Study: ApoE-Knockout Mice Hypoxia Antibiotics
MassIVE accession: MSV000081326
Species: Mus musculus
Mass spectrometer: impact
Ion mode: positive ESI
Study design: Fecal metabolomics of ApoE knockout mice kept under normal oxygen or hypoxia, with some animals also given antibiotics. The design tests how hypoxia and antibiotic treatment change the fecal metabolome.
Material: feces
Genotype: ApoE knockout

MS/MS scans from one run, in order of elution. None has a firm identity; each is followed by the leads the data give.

{"title": "F1", "pepmass": 878.6217, "rt_s": 417, "ms2": [[264.270, 100, "C18H34N+"], [536.498, 68], [518.492, 44, "C34H64NO2+"], [265.272, 25], [537.511, 23], [252.269, 21, "C17H34N+"], [282.281, 21, "C18H36NO+"], [519.490, 17], [506.492, 17, "C33H64NO2+"], [272.254, 13], [861.622, 11], [507.500, 11], [860.613, 10, "C46H86NO13+ loss of H2O"], [556.534, 10, "C34H70NO4+"], [264.224, 10], [85.028, 9, "C4H5O2+"], [253.266, 9], [518.388, 9], [211.178, 8], [520.512, 8, "C34H66NO2+"], [538.515, 8], [239.234, 8], [247.242, 8, "C18H31+"], [266.279, 7], [79.055, 6, "C6H7+"], [616.354, 6, "C27H54NO14+"], [237.222, 6, "C16H29O+"], [699.534, 6], [133.062, 6], [165.060, 6], [203.093, 6, "C9H15O5+"], [283.994, 6], [438.298, 6], [163.982, 5, "C3H2NO7+"], [211.210, 5], [117.090, 5, "C6H13O2+"]]}
Tentatively the lipid Hex2Cer 34:1;O3 (C46H87NO14, [M+H]+).

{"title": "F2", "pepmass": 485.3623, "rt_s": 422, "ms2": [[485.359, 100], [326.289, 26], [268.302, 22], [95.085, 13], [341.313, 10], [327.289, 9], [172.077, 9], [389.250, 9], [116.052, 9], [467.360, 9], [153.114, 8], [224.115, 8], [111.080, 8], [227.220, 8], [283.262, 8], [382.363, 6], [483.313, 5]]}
Ion formula probably C29H50NaO4+. This ion alone may not settle the call.

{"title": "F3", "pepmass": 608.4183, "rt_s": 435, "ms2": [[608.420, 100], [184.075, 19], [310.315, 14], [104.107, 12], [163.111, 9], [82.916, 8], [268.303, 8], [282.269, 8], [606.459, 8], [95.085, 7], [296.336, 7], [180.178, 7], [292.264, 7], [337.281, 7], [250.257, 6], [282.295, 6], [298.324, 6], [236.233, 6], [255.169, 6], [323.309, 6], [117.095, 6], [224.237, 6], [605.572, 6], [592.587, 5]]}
Ion formula probably C36H60NNaO3P+. This ion alone may not settle the call.

{"title": "F4", "pepmass": 586.4383, "rt_s": 435, "ms2": [[474.313, 100, "C28H45NO3P+"], [530.375, 38, "C32H53NO3P+ loss of C4H8"], [418.250, 34, "C24H37NO3P+"], [475.317, 30], [586.439, 24, "precursor"], [362.193, 16], [306.124, 13, "C16H21NO3P+"], [419.251, 12], [530.300, 11], [363.189, 9], [557.987, 9], [475.992, 8], [253.288, 7, "C18H37+"], [261.177, 7], [121.069, 7], [237.242, 7], [265.219, 7], [506.522, 7], [248.209, 6], [367.131, 6], [457.016, 6], [476.319, 6], [270.944, 6], [327.335, 6], [429.318, 6], [559.019, 6], [579.243, 6], [264.260, 6], [282.275, 6], [177.088, 5], [530.535, 5], [420.258, 5], [226.082, 5], [265.276, 5], [266.272, 4], [558.054, 4]]}
Ion C36H61NO3P+, likely [M+H]+ of C36H60NO3P; structure open. This scan alone may not settle the call.
Chance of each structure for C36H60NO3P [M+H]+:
- CCCCN(CCCC)P(=O)(Oc1ccc(C(C)(C)C)cc1C(C)(C)C)Oc1ccc(C(C)(C)C)cc1C(C)(C)C (in silico) 0.09
- CC(C)(C)c1cc(C(C)(C)C)c(OP(N)(=O)Oc2c(C(C)(C)C)cc(C(C)(C)C)cc2C(C)(C)C)c(C(C)(C)C)c1 (in silico) 0.03
- something else 0.88

{"title": "F5", "pepmass": 718.5776, "rt_s": 437, "ms2": [[264.269, 100, "C18H34N+"], [518.492, 28], [265.273, 26], [252.269, 21, "C17H34N+"], [538.517, 18, "C34H68NO3+"], [282.277, 15, "C18H36NO+"], [300.292, 14, "C18H38NO2+"], [184.074, 13], [536.500, 13], [519.497, 11], [266.275, 10], [556.521, 9], [539.525, 9, "C38H67O+"], [520.507, 8, "C34H66NO2+"], [506.497, 7, "C33H64NO2+"], [272.259, 6, "C16H34NO2+"], [301.301, 6], [253.272, 6], [318.303, 6, "C18H40NO3+"], [283.280, 6], [557.550, 5, "C35H73O4+"], [284.289, 5], [247.244, 5, "C18H31+"], [698.556, 5], [537.499, 4, "C38H65O+"], [699.554, 4], [256.277, 4], [521.513, 4], [135.115, 3]]}
Ion formula probably C40H80NO9+. This scan alone may not settle the call.

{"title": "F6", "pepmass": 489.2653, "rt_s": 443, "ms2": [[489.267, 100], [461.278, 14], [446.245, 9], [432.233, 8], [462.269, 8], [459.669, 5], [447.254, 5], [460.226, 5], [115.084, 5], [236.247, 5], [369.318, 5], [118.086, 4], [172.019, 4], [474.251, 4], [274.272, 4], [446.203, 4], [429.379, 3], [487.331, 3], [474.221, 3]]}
Ion formula probably C32H33N4O+. This scan alone may not settle the call.

{"title": "F7", "pepmass": 582.5462, "rt_s": 444, "ms2": [[264.270, 100, "C18H34N+"], [282.280, 18, "C18H36NO+"], [265.270, 18], [252.270, 13, "C17H34N+"], [253.273, 9], [240.268, 8, "C16H34N+"], [564.534, 7, "C36H70NO3+ loss of H2O"], [77.033, 6], [546.523, 6, "C36H68NO2+ loss of 2 H2O"], [558.012, 6], [517.517, 5], [97.060, 5], [474.331, 5], [563.505, 5], [90.977, 5], [184.189, 5], [265.218, 5, "C17H29O2+"], [268.273, 5], [222.056, 4], [238.256, 4], [273.171, 4], [327.270, 4], [328.327, 4], [173.128, 4], [211.210, 4], [497.261, 4], [283.282, 4], [268.298, 4], [266.278, 4], [564.492, 4], [580.451, 3], [565.539, 3]]}
Tentatively the lipid Cer 36:1;O3 (C36H71NO4, [M+H]+).

{"title": "F8", "pepmass": 383.3309, "rt_s": 446, "ms2": [[109.065, 100, "C7H9O+"], [97.066, 50, "C6H9O+"], [121.107, 21], [173.131, 21], [123.082, 20], [119.091, 19], [79.055, 16, "C6H7+"], [159.118, 16, "C12H15+"], [105.071, 15, "C8H9+"], [131.084, 14, "C10H11+"], [133.101, 14, "C10H13+"], [110.071, 14], [175.155, 14], [157.101, 13, "C12H13+"], [171.118, 13, "C13H15+"], [135.119, 13], [187.152, 12], [145.100, 11], [201.165, 11, "C15H21+"], [383.328, 11, "precursor"], [149.129, 10], [287.275, 10, "C21H35+ loss of C6H8O"], [315.278, 10], [189.164, 9, "C14H21+"], [217.199, 9], [124.080, 9], [147.119, 9], [163.111, 9, "C11H15O+"], [215.076, 8], [98.069, 8], [109.041, 8], [161.132, 8, "C12H17+"], [107.084, 8], [121.087, 8], [123.115, 8], [134.109, 7]]}
Ion formula probably C27H43O+. Likely class: Steroids and steroid derivatives.

{"title": "F9", "pepmass": 670.4619, "rt_s": 447, "ms2": [[119.086, 100, "C9H11+"], [282.281, 28, "C18H36NO+"], [653.431, 16], [129.050, 15], [265.252, 11, "C18H33O+"], [120.088, 11], [264.279, 10], [266.269, 9], [93.072, 9], [604.527, 9], [105.071, 9, "C8H9+"], [481.172, 9], [127.109, 9], [147.114, 9], [332.203, 8, "C23H26NO+"], [208.015, 8], [309.163, 8, "C24H21+"], [612.061, 8], [111.042, 8], [667.519, 8], [125.003, 8], [311.246, 8], [106.067, 7], [212.206, 7], [353.236, 7], [135.080, 7, "C9H11O+"], [667.583, 6], [370.366, 6, "C23H48NO2+"], [283.242, 6, "C21H31+"], [310.308, 6], [300.281, 5], [621.392, 5]]}
Ion formula probably C40H64NO7+. This scan alone may not settle the call.

{"title": "F10", "pepmass": 429.3712, "rt_s": 449, "ms2": [[179.107, 100, "C11H15O2+"], [191.108, 95, "C12H15O2+"], [177.091, 79, "C11H13O2+"], [149.096, 78, "C10H13O+"], [165.091, 72, "C10H13O2+"], [205.123, 56, "C13H17O2+"], [166.095, 37], [429.373, 30, "precursor"], [163.113, 26, "C11H15O+"], [177.125, 26], [151.076, 24, "C9H11O2+"], [219.138, 24, "C14H19O2+"], [161.093, 23], [121.102, 22, "C9H13+"], [203.148, 19], [167.074, 17], [147.082, 17, "C10H11O+"], [136.075, 15], [215.140, 14], [203.109, 14], [135.081, 14, "C9H11O+"], [221.118, 14], [97.096, 13], [121.066, 13, "C8H9O+"], [162.069, 13], [95.086, 13, "C7H11+"], [131.050, 13, "C9H7O+"], [180.110, 12], [247.167, 12], [165.060, 12], [192.114, 12], [93.072, 11], [150.102, 11], [204.114, 11], [189.127, 11, "C13H17O+"], [191.141, 11]]}
Ion formula probably C29H49O2+.

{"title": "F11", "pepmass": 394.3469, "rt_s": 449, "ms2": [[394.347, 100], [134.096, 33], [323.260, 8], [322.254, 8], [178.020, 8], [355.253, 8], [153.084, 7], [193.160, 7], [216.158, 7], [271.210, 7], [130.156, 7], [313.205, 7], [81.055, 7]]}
[M+H]+ of C28H43N; best candidate, uncertain: DODPA, CC(C)(C)CC(C)(C)c1ccc(Nc2ccc(C(C)(C)CC(C)(C)C)cc2)cc1.

{"title": "F12", "pepmass": 537.5327, "rt_s": 452, "ms2": [[282.281, 100, "C18H36NO+"], [264.269, 58, "C18H34N+"], [254.249, 23, "C16H32NO+"], [236.239, 20, "C16H30N+"], [109.101, 13, "C8H13+"], [283.285, 13], [299.310, 12], [300.290, 12, "C18H38NO2+"], [252.270, 11, "C17H34N+"], [263.235, 9], [284.289, 9], [121.103, 8], [127.042, 8], [218.157, 7], [185.152, 7, "C11H21O2+"], [233.017, 7], [271.099, 7], [199.795, 7], [203.156, 7], [265.271, 7], [448.353, 6], [151.149, 6, "C11H19+"], [170.190, 6, "C11H24N+"], [235.015, 6], [238.257, 6], [280.275, 6], [224.218, 5], [250.257, 5], [299.278, 5], [535.424, 5], [264.232, 4, "C17H30NO+"]]}
Ion formula probably C34H69N2O2+. This scan alone may not settle the call.
Chance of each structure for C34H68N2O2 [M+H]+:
- N-[2-(hexadecanoylamino)ethyl]hexadecanamide, CCCCCCCCCCCCCCCC(=O)NCCNC(=O)CCCCCCCCCCCCCCC 0.28
- 2-hexyl-N-[2-(2-hexyldecanoylamino)ethyl]decanamide, CCCCCCCCC(CCCCCC)C(=O)NCCNC(=O)C(CCCCCC)CCCCCCCC 0.04
- something else 0.68

{"title": "F13", "pepmass": 425.3392, "rt_s": 461, "ms2": [[165.092, 100, "C10H13O2+"], [163.113, 29, "C11H15O+"], [191.108, 28, "C12H15O2+"], [177.092, 27, "C11H13O2+"], [205.124, 23, "C13H17O2+"], [149.098, 17], [219.142, 15], [233.154, 13, "C15H21O2+"], [175.115, 11], [173.132, 11, "C13H17+"], [109.100, 10, "C8H13+"], [201.127, 10, "C14H17O+"], [135.081, 9, "C9H11O+"], [95.085, 9, "C7H11+"], [187.116, 9], [121.103, 8, "C9H13+"], [145.103, 7, "C11H13+"], [215.143, 6, "C15H19O+"], [137.097, 5, "C9H13O+"], [139.076, 5, "C8H11O2+"], [203.103, 5], [151.076, 5, "C9H11O2+"], [121.064, 5, "C8H9O+"], [177.127, 5, "C12H17O+"], [179.108, 5, "C11H15O2+"], [103.054, 5, "C8H7+"], [173.099, 5], [303.233, 4, "C20H31O2+"], [162.071, 4], [187.149, 4, "C14H19+"], [275.202, 4, "C18H27O2+"], [414.345, 4], [79.055, 4, "C6H7+"], [135.118, 4], [233.191, 4], [289.219, 4]]}
[M+H]+ of C29H44O2; best candidate, uncertain: alpha-Tocotrienol, CC(C)=CCCC(C)=CCCC(C)=CCCC1(C)CCc2c(C)c(O)c(C)c(C)c2O1.
Chance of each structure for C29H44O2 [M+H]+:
- alpha-Tocotrienol, CC(C)=CCCC(C)=CCCC(C)=CCCC1(C)CCc2c(C)c(O)c(C)c(C)c2O1 0.66
- something else 0.34

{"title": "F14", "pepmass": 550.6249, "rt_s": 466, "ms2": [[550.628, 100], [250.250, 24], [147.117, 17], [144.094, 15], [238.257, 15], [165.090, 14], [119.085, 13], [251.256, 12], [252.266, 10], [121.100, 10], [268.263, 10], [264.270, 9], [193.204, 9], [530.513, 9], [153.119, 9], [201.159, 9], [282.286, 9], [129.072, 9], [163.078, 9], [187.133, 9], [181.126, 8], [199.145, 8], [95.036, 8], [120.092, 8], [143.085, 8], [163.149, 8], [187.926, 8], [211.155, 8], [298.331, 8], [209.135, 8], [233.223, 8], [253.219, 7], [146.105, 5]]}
Ion formula probably C38H80N+. This scan alone may not settle the call.

{"title": "F15", "pepmass": 810.5933, "rt_s": 479, "ms2": [[184.074, 100, "C5H15NO4P+"], [146.982, 51], [810.593, 35], [808.586, 29], [625.521, 23], [749.503, 22], [751.524, 19, "C43H76O8P+ loss of C3H9N"], [627.528, 18], [625.466, 15], [606.554, 14], [605.542, 13], [481.272, 13, "C26H42O6P+"], [267.263, 11], [510.659, 10], [753.541, 10, "C43H78O8P+ loss of C3H7N"], [187.114, 9, "C13H15O+"], [747.507, 9], [752.570, 9], [164.995, 9, "C4H6O5P+"], [628.531, 9, "C40H70NO4+"], [603.541, 8, "C39H71O4+"], [626.521, 8], [161.113, 8], [417.343, 7], [109.096, 7], [807.559, 7], [253.162, 7], [351.281, 7], [446.247, 7], [502.260, 7, "C24H41NO8P+"], [515.367, 7, "C25H56O8P+"], [86.092, 7], [308.312, 7], [526.329, 7, "C28H49NO6P+"], [313.266, 7], [808.501, 7]]}
Tentatively the lipid PC 38:4 (C46H84NO8P, [M+H]+).
